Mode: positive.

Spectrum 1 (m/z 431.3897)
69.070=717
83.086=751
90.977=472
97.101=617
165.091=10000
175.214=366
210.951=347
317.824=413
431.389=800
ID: Tentatively alpha-Tocopherol, Cc1c(C)c2c(c(C)c1O)CCC(C)(CCCC(C)CCCC(C)CCCC(C)C)O2 or a related isomer (C29H50O2, [M+H]+). Estimated probability 0.62. It comes off at 510 s. Collision energy 35.
Chance of each structure for C29H50O2 [M+H]+: alpha-Tocopherol, Cc1c(C)c2c(c(C)c1O)CCC(C)(CCCC(C)CCCC(C)CCCC(C)C)O2 (0.62); COc1cc2c(c(C)c1C)OC(C)(CCCC(C)CCCC(C)CCCC(C)C)CC2 (0.03); not listed (0.35)
Fragment ions: 69.070: C5H9+; 83.086: C6H11+; 97.101: C7H13+; 165.091: C10H13O2+; 431.389: precursor

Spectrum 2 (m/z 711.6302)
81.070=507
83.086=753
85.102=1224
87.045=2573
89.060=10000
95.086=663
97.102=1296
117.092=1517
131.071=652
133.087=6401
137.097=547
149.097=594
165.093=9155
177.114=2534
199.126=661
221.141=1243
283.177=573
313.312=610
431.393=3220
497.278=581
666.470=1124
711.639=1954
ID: Fragments with one fitting formula: 95.086 C7H11+, 83.086 C6H11+, 81.070 C6H9+. The spectrum may be mixed. It comes off at 510 s. Collision energy 35.

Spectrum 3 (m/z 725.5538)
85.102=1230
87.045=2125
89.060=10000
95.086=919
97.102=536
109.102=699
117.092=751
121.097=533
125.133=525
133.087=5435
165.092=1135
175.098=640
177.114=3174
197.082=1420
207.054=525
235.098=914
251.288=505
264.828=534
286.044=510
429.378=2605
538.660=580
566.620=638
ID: Fragments with one fitting formula: 121.097 C4H13N2O2+, 95.086 C7H11+, 85.102 C6H13+. The spectrum may be mixed. It comes off at 511 s. Collision energy 35.

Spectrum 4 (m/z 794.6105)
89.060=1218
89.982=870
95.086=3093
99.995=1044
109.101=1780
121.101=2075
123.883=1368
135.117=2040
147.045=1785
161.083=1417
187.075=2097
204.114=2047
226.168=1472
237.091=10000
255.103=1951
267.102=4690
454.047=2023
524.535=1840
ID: Fragments with one fitting formula: 161.083 C8H9N4+, 135.117 C10H15+, 121.101 C9H13+, 109.101 C8H13+, 95.086 C7H11+, 89.060 C4H9O2+. It comes off at 511 s. Collision energy 35.

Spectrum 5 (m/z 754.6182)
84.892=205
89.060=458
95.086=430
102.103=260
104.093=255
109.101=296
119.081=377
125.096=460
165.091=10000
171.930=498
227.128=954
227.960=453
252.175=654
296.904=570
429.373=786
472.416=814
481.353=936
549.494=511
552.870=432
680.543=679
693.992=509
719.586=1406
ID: Tentative composition C44H84NO8+. The spectrum may be mixed. It comes off at 511 s. Collision energy 35.
Fragment ions: 95.086: C7H11+; 125.096: C8H13O+; 165.091: C10H13O2+; 227.128: C12H19O4+; 252.175: C18H22N+; 481.353: C28H49O6+

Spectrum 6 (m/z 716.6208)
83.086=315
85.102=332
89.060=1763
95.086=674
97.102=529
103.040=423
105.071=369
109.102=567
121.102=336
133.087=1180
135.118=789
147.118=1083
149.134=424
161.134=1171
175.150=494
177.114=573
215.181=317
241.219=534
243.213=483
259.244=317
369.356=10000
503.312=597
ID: Fragments with one fitting formula: 97.102 C7H13+, 89.060 C4H9O2+. Commonly read as 89.060 (polyethylene glycol unit), though other structures fit. The spectrum may be mixed. It comes off at 511 s. Collision energy 35.

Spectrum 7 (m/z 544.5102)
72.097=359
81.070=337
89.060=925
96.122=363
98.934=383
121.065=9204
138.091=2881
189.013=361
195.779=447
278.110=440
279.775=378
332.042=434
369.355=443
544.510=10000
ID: Likely N-[2-(4-hydroxyphenyl)ethyl]octacosanamide, CCCCCCCCCCCCCCCCCCCCCCCCCCCC(=O)NCCc1ccc(O)cc1 or a close isomer (C36H65NO2, [M+H]+). Likely class: Phenols. Estimated probability 0.76. It comes off at 512 s. Collision energy 35.
Chance of each structure for C36H65NO2 [M+H]+: N-[2-(4-hydroxyphenyl)ethyl]octacosanamide, CCCCCCCCCCCCCCCCCCCCCCCCCCCC(=O)NCCc1ccc(O)cc1 (0.76); not listed (0.24)
Fragment ions: 121.065: C8H9O+; 138.091: C8H12NO+; 544.510: precursor

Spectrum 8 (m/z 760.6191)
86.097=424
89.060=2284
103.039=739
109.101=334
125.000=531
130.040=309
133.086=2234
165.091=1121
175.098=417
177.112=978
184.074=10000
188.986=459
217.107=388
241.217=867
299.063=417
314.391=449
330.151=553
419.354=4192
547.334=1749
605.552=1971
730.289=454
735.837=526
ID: Fragments with one fitting formula: 165.091 C10H13O2+, 103.039 C4H7O3+, 89.060 C4H9O2+. Commonly read as 89.060 (polyethylene glycol unit), though other structures fit. It comes off at 512 s. Collision energy 35.

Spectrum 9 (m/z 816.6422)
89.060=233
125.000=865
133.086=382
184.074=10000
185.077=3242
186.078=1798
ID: Probably PC 38:2, C46H88NO8P, as [M+H]+. The selected precursor is its M+2 isotope peak. Estimated probability 0.90. It comes off at 512 s. Collision energy 35.

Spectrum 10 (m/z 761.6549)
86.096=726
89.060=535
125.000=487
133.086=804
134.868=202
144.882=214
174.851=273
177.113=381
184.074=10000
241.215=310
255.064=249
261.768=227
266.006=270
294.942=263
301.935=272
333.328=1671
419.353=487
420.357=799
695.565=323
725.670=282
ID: Fragments with one fitting formula: 89.060 C4H9O2+, 86.096 C5H12N+. The spectrum may be mixed. It comes off at 513 s. Collision energy 35.

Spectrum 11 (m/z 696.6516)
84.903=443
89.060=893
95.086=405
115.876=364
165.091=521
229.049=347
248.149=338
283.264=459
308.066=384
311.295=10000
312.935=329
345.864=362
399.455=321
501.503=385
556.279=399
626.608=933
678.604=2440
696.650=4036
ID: Tentative composition C43H86NO5+. Estimated probability 0.72. The spectrum may be mixed. It comes off at 513 s. Collision energy 35.
Chance of each structure: 2-hydroxyethyl-methyl-bis(2-octadecanoyloxyethyl)azanium, CCCCCCCCCCCCCCCCCC(=O)OCC[N+](C)(CCO)CCOC(=O)CCCCCCCCCCCCCCCCC as [M]+ (0.43); CCCCCCCCCCCCCCCCCC(=O)OCCN(CCCO)CCOC(=O)CCCCCCCCCCCCCCCCC as [M+H]+ (0.05); not listed (0.52)
Fragment ions: 95.086: C7H11+; 165.091: C10H13O2+; 283.264: C18H35O2+; 311.295: C20H39O2+; 626.608: C39H80NO4+; 696.650: precursor

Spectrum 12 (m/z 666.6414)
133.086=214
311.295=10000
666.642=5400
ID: Tentative composition C42H84NO4+. Estimated probability 0.83. It comes off at 513 s. Collision energy 35.
Fragment ions: 311.295: C20H39O2+; 666.642: precursor

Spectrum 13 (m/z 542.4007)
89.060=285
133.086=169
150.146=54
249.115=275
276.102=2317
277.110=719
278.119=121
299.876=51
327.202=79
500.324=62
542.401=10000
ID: Candidate ion formulas, none certain: C37H52NO2+ 0.84. If C37H52NO2+: fragment formulas: 278.119 C18H16NO2+, 276.102 C18H14NO2+. It comes off at 513 s. Collision energy 35.

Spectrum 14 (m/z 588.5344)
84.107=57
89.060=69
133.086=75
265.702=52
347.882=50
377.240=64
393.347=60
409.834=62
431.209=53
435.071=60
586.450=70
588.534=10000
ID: Ion formula C36H71NNaO3+; adduct and structure open. This ion alone may not settle the call. It comes off at 517 s. Collision energy 35.

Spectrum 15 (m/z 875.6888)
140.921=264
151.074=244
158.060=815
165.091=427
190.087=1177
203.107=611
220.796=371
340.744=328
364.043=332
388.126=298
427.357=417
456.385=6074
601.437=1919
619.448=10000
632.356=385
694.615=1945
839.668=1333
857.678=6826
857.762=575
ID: Precursor loses H2O to 857.678, 2 H2O to 839.668. It comes off at 519 s. Collision energy 35.

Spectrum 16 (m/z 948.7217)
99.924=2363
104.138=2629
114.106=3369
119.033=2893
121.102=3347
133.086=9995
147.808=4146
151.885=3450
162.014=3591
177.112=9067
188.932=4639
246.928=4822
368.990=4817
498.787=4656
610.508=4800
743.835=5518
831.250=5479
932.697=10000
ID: Fragments with one fitting formula: 121.102 C9H13+. It comes off at 520 s. Collision energy 35.

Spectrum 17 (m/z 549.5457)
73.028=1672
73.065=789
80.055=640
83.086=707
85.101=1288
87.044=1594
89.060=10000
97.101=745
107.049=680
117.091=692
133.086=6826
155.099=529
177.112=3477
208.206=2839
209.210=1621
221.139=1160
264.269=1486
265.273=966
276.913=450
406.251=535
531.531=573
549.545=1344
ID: A weak lead: Cer 36:1;O2, C36H71NO3, [M+H-H2O]+. The selected precursor is its M+1 isotope peak. Estimated probability 0.69. The spectrum may be mixed. It comes off at 520 s. Collision energy 35.

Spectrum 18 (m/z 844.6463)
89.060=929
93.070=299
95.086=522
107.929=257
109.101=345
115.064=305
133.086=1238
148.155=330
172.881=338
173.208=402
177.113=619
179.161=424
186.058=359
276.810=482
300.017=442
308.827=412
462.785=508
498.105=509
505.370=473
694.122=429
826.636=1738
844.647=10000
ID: Precursor loses H2O to 826.636. Fragments with one fitting formula: 109.101 C8H13+, 95.086 C7H11+, 93.070 C7H9+, 89.060 C4H9O2+. Commonly read as 89.060 (polyethylene glycol unit), though other structures fit. The spectrum may be mixed. It comes off at 522 s. Collision energy 35.

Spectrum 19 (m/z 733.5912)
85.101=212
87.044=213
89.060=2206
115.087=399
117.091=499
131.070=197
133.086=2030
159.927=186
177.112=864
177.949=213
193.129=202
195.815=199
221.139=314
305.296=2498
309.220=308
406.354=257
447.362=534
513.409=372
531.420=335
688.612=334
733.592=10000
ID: Fragments with one fitting formula: 131.070 C6H11O3+, 117.091 C6H13O2+, 115.087 C5H11N2O+, 89.060 C4H9O2+, 87.044 C4H7O2+, 85.101 C6H13+. Commonly read as 89.060 (polyethylene glycol unit), though other structures fit. The spectrum may be mixed. It comes off at 523 s. Collision energy 35.

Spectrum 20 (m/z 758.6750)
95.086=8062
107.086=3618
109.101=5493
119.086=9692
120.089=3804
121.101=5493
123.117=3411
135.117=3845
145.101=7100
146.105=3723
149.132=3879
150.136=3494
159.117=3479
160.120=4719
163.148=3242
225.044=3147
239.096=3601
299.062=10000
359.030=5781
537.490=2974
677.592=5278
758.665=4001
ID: Fragments with one fitting formula: 163.148 C12H19+, 159.117 C12H15+, 149.132 C11H17+, 145.101 C11H13+, 135.117 C10H15+, 123.117 C9H15+, 121.101 C9H13+, 119.086 C9H11+, 109.101 C8H13+, 107.086 C8H11+, 95.086 C7H11+. It comes off at 523 s. Collision energy 35.

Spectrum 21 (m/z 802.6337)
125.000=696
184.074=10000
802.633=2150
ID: Ion C45H89NO8P+, likely [M+H]+ of C45H88NO8P; structure open. Likely class: Glycerophospholipids. Estimated probability 0.89. It comes off at 524 s. Collision energy 35.
Fragment ions: 125.000: C2H6O4P+; 184.074: C5H15NO4P+; 802.633: precursor

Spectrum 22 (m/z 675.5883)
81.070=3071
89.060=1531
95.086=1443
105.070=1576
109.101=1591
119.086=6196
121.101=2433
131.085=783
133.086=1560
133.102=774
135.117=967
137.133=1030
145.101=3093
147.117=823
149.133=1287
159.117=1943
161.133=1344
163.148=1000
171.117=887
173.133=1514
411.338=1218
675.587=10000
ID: Fragments with one fitting formula: 173.133 C13H17+, 171.117 C13H15+, 163.148 C12H19+, 161.133 C12H17+, 159.117 C12H15+, 149.133 C11H17+, 147.117 C11H15+, 145.101 C11H13+, 137.133 C10H17+, 135.117 C10H15+, 131.085 C10H11+, 121.101 C9H13+, 119.086 C9H11+, 109.101 C8H13+, 105.070 C8H9+, 95.086 C7H11+, 89.060 C4H9O2+, 81.070 C6H9+. Commonly read as 89.060 (polyethylene glycol unit), though other structures fit. It comes off at 524 s. Collision energy 35.

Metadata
Species: Homo sapiens
Instrument: Obitrap ID-X Tribrid
Decomposition stage: Skeletonised
Material: tibial bone
Clinical group: deceased body donor
Method: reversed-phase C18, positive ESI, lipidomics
Time: 219 days post-mortem
Data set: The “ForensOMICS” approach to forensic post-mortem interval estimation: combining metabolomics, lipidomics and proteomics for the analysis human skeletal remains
